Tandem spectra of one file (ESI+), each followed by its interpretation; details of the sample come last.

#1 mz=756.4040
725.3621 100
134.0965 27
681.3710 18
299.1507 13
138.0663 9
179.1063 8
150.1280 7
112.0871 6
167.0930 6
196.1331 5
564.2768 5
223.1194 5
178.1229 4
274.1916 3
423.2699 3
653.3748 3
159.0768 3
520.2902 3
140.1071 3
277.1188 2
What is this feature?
Precursor loses CH5N to 725.3621, C2H5NO2 to 681.3710. Fragments with one fitting formula: 150.1280 C10H16N+, 134.0965 C9H12N+. Formula: undetermined. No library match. Observed at 170 s.

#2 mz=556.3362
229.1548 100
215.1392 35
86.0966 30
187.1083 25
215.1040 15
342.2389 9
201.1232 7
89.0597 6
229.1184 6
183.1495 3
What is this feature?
Fragments with one fitting formula: 89.0597 C4H9O2+, 86.0966 C5H12N+. Formula: undetermined. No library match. Observed at 171 s.

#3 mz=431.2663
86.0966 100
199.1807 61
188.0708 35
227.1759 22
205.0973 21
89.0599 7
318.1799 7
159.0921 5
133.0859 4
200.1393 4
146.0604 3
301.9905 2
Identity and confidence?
Likely formula C23H34N4O4 ([M+H]+, ion C23H35N4O4+). Class: Polypeptides. Estimated probability 0.98. Observed at 172 s.
Ranked candidates for C23H34N4O4 [M+H]+: CC(C)CC(N)C(=O)NC(CC(C)C)C(=O)NC(Cc1c[nH]c2ccccc12)C(=O)O: 17% | CCC(C)C(N)C(=O)NC(CC(C)C)C(=O)NC(Cc1c[nH]c2ccccc12)C(=O)O: 12% | CCC(C)C(NC(=O)C(N)CC(C)C)C(=O)NC(Cc1c[nH]c2ccccc12)C(=O)O: 10% | CCC(C)C(N)C(=O)NC(C(=O)NC(Cc1c[nH]c2ccccc12)C(=O)O)C(C)CC: 8% | none of these: 53%
Fragment ions: 86.0966 C5H12N+ | 159.0921 C10H11N2+ | 188.0708 C11H10NO2+ | 199.1807 C11H23N2O+ | 205.0973 C11H13N2O2+ | 227.1759 C12H23N2O2+ | 318.1799 C17H24N3O3+

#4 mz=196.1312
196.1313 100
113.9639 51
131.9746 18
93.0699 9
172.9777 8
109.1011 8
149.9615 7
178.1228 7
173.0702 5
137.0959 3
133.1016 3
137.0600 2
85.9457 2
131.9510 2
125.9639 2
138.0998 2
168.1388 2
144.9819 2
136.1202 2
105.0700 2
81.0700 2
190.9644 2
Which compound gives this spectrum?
Ion formula C9H19NNaO2+; adduct and structure open. Another ion of the same compound would help confirm this. Observed at 175 s.

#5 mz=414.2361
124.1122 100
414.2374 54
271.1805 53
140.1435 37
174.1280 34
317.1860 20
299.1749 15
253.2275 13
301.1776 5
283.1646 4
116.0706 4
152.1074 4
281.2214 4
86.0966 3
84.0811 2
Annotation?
Fragments with one fitting formula: 174.1280 C12H16N+, 140.1435 C9H18N+, 124.1122 C8H14N+. Formula: undetermined. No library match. Observed at 175 s.

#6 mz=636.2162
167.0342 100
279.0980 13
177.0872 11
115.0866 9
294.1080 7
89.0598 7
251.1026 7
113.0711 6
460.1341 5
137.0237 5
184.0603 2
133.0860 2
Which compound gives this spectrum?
Fragments with one fitting formula: 115.0866 C5H11N2O+, 113.0711 C5H9N2O+, 89.0598 C4H9O2+. Formula: undetermined. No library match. Observed at 178 s.

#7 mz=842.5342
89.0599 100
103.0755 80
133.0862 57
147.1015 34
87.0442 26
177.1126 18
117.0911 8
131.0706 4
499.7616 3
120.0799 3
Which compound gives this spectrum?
Likely formula C37H76O19 ([M+NH4]+, ion C37H80NO19+). Estimated probability 0.83. Observed at 179 s.
Ranked candidates for C37H76O19 [M+NH4]+: COCCOCCOCCOCCOCCOCCOCCOCCOCCOCCOCCOCCOCCOCCOCCOCCOCCOCCO: 49% | none of these: 51%
Fragment ions: 87.0442 C4H7O2+ | 89.0599 C4H9O2+ | 103.0755 C5H11O2+ | 117.0911 C6H13O2+ | 133.0862 C6H13O3+ | 147.1015 C7H15O3+ | 177.1126 C8H17O4+

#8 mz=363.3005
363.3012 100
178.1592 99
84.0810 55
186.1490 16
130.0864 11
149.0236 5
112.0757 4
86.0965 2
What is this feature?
Best ion formula, uncertain: C22H39N2O2+. Estimated probability 0.60. Observed at 183 s.
Fragment ions: 84.0810 C5H10N+ | 130.0864 C6H12NO2+ | 178.1592 C12H20N+ | 186.1490 C10H20NO2+ | 363.3012 precursor

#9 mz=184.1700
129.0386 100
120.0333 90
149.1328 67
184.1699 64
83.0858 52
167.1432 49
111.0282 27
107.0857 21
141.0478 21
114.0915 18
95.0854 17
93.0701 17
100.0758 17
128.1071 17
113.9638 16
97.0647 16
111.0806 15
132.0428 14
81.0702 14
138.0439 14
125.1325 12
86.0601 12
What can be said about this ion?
Ion formula C11H22NO+; adduct and structure open. Estimated probability 0.96. Observed at 185 s.
Fragment ions: 81.0702 C6H9+ | 83.0858 C6H11+ | 86.0601 C4H8NO+ loss of C7H14 | 93.0701 C7H9+ loss of C4H13NO | 95.0854 C7H11+ loss of C4H11NO | 97.0647 C6H9O+ loss of C5H13N | 100.0758 C5H10NO+ loss of C6H12 | 107.0857 C8H11+ loss of C3H11NO | 111.0806 C7H11O+ loss of C4H11N | 114.0915 C6H12NO+ loss of C5H10 | 125.1325 C9H17+ loss of C2H5NO | 128.1071 C7H14NO+ loss of C4H8 | 149.1328 C11H17+ loss of H2O + NH3 | 167.1432 C11H19O+ loss of NH3 | 184.1699 precursor

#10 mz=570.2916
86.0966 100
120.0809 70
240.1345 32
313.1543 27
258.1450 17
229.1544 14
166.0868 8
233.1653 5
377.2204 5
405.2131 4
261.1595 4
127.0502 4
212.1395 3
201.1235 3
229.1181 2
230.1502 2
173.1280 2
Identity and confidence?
Likely formula C29H39N5O7 ([M+H]+, ion C29H40N5O7+). Estimated probability 0.72. Observed at 185 s.
Ranked candidates for C29H39N5O7 [M+H]+: CC(C)CC(NC(=O)CNC(=O)C(N)CO)C(=O)NC(Cc1ccccc1)C(=O)NC(Cc1ccccc1)C(=O)O (in silico): 13% | CC(C)CC(N)C(=O)NC(Cc1ccccc1)C(=O)NCC(=O)NC(C)C(=O)NC(Cc1ccc(O)cc1)C(=O)O: 4% | none of these: 83%
Fragment ions: 86.0966 C5H12N+ | 120.0809 C8H10N+ | 166.0868 C9H12NO2+ | 229.1544 C11H21N2O3+ | 233.1653 C14H21N2O+ | 240.1345 C11H18N3O3+ | 258.1450 C11H20N3O4+ | 313.1543 C18H21N2O3+ | 405.2131 C20H29N4O5+

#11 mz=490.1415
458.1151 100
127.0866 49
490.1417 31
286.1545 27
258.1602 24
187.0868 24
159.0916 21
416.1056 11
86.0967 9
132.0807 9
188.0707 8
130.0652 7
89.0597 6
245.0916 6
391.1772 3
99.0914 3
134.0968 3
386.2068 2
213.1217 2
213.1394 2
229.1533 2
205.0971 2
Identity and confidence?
Precursor loses CH4O to 458.1151. Fragments with one fitting formula: 159.0916 C10H11N2+, 132.0807 C9H10N+, 130.0652 C9H8N+, 89.0597 C4H9O2+, 86.0967 C5H12N+. Tentative formulas, best first: C17H24N5O12+ (95% of fragment height). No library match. Observed at 187 s.

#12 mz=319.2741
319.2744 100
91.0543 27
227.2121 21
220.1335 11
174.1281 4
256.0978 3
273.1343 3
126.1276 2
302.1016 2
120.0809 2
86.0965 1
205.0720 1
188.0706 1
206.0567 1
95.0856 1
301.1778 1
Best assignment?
Likely formula C20H34N2O ([M+H]+, ion C20H35N2O+). Estimated probability 0.73. Observed at 187 s.
Fragment ions: 91.0543 C7H7+ | 120.0809 C8H10N+ | 126.1276 C8H16N+ | 174.1281 C12H16N+ | 227.2121 C13H27N2O+ loss of C7H8 | 319.2744 precursor

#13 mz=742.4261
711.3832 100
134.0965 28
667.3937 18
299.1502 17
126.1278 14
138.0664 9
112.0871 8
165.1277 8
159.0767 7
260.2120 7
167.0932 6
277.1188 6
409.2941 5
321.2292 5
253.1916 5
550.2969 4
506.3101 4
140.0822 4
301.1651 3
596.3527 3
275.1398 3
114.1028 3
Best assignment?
Precursor loses CH5N to 711.3832, C2H5NO2 to 667.3937. Fragments with one fitting formula: 159.0767 C6H11N2O3+, 134.0965 C9H12N+, 126.1278 C8H16N+. Formula: undetermined. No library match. Observed at 190 s.

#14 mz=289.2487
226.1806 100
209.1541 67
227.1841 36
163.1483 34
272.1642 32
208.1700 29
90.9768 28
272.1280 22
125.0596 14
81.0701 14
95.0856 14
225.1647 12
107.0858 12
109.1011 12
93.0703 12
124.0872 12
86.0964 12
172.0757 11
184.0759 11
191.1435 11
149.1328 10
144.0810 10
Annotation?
Best ion formula, uncertain: C15H33N2O3+. Another ion of the same compound would help confirm this. Estimated probability 0.69. Observed at 191 s.
Fragment ions: 81.0701 C6H9+ | 86.0964 C5H12N+ | 93.0703 C7H9+ | 95.0856 C7H11+ | 107.0858 C8H11+ | 109.1011 C8H13+ | 125.0596 C7H9O2+ | 149.1328 C11H17+ | 163.1483 C12H19+ | 208.1700 C13H22NO+ loss of C2H11NO2 | 226.1806 C13H24NO2+ loss of C2H9NO

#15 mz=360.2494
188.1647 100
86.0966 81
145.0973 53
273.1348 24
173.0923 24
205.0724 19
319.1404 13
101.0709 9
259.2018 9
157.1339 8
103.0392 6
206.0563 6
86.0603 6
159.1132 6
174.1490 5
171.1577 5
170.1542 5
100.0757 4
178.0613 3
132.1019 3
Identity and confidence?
Best ion formula, uncertain: C17H34N3O5+. Estimated probability 0.60. Observed at 191 s.
Fragment ions: 86.0603 C4H8NO+ | 86.0966 C5H12N+ | 101.0709 C4H9N2O+ | 103.0392 C4H7O3+ | 145.0973 C6H13N2O2+ | 157.1339 C8H17N2O+ | 159.1132 C7H15N2O2+ | 170.1542 C10H20NO+ | 173.0923 C7H13N2O3+ | 174.1490 C9H20NO2+ | 188.1647 C10H22NO2+ | 259.2018 C13H27N2O3+

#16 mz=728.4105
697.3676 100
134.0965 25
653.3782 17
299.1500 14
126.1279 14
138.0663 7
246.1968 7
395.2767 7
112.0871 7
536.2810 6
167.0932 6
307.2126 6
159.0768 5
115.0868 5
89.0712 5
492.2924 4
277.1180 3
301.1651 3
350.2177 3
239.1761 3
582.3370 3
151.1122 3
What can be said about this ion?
Best ion formula, uncertain: C35H54N9O8+. Class: Peptidomimetics. Estimated probability 0.60. Observed at 194 s.
Fragment ions: 89.0712 C3H9N2O+ | 112.0871 C5H10N3+ | 115.0868 C5H11N2O+ | 126.1279 C8H16N+ | 134.0965 C9H12N+ | 138.0663 C6H8N3O+ | 159.0768 C6H11N2O3+ | 167.0932 C7H11N4O+ | 246.1968 C15H24N3+ | 536.2810 C24H38N7O7+ | 653.3782 C33H49N8O6+ loss of C2H5NO2 | 697.3676 C34H49N8O8+ loss of CH5N

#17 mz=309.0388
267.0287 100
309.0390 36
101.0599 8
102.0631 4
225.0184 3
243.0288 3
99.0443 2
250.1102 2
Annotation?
Precursor loses C2H2O to 267.0287. Tentative formulas, best first: C9H13N2O8S+ (75% of fragment height). If right, neutral C9H12N2O8S, [M+H]+. Under C9H13N2O8S+: main product ions: 267.0287 C7H11N2O7S+, 101.0599 C5H9O2+. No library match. Observed at 195 s.

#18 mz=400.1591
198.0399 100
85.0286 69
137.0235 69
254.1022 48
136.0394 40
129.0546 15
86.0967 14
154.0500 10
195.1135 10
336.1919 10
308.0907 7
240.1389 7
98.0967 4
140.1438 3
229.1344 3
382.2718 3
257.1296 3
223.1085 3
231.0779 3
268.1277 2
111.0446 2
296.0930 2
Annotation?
Precursor loses C6H10O4 to 254.1022. Fragments with one fitting formula: 86.0967 C5H12N+, 85.0286 C4H5O2+. Formula: undetermined. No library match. Observed at 195 s.

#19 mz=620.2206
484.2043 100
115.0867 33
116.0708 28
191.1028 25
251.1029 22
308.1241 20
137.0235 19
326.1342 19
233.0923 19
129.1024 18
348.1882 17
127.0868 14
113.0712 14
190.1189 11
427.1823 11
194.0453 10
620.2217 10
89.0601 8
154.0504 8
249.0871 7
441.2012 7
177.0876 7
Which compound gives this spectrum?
Fragments with one fitting formula: 154.0504 C7H8NO3+, 127.0868 C6H11N2O+, 116.0708 C5H10NO2+, 115.0867 C5H11N2O+, 113.0712 C5H9N2O+, 89.0601 C4H9O2+. Formula: undetermined. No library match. Observed at 196 s.

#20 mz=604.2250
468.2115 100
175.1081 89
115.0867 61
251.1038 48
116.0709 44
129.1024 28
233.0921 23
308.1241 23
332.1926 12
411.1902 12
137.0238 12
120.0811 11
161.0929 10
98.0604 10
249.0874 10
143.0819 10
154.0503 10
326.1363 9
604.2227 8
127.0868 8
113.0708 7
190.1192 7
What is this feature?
Fragments with one fitting formula: 154.0503 C7H8NO3+, 143.0819 C6H11N2O2+, 120.0811 C8H10N+, 116.0709 C5H10NO2+, 115.0867 C5H11N2O+, 113.0708 C5H9N2O+, 98.0604 C5H8NO+. Formula: undetermined. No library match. Observed at 197 s.

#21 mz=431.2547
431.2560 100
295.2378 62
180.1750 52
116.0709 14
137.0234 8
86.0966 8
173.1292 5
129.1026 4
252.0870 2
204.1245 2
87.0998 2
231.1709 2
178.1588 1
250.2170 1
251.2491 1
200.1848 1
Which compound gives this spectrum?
Fragments with one fitting formula: 129.1026 C6H13N2O+, 116.0709 C5H10NO2+, 86.0966 C5H12N+. Tentative formulas, best first: C24H35N2O5+ (83% of fragment height). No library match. Observed at 198 s.

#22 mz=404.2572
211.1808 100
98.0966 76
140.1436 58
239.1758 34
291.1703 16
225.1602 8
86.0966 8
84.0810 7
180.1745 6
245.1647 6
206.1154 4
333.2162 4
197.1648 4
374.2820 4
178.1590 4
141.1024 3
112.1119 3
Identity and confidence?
Fragments with one fitting formula: 140.1436 C9H18N+, 98.0966 C6H12N+, 86.0966 C5H12N+, 84.0810 C5H10N+. Formula: undetermined. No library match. Observed at 199 s.

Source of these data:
Organism: Amycolatopsis
Mass spectrometer: Q-Exactive
Study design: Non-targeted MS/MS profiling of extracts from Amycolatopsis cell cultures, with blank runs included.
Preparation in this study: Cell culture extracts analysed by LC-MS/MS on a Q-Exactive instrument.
This injection: material: cell culture extract; method: Q-Exactive LC-MS/MS
Data set: Amycolatopsis Extracts
Tags: Amycolatopsis, LC-MS/MS, extracts
